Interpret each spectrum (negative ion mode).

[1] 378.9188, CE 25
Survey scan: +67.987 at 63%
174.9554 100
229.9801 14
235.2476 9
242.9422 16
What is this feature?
Likely inorganic or metal-containing ion. A better scan would help confirm this. Retention time: 949 s.

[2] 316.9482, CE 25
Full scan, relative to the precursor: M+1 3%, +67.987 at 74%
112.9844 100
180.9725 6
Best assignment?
Likely inorganic or metal-containing ion. Retention time: 949 s.

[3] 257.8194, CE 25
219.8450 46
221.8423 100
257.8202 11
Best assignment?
Likely inorganic or metal-containing ion. Retention time: 950 s.

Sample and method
Organism: Homo sapiens
Mass spectrometer: Thermo Q Exactive Orbitrap
Sample: blank or medium control
Genotype: control shRNA (shNC)
Medium: DMEM with 10% fetal bovine serum
Strain: RCC4
Material: renal cancer cells
Extract: methanol-chloroform lipid extraction
Method: negative ion mode
Dataset: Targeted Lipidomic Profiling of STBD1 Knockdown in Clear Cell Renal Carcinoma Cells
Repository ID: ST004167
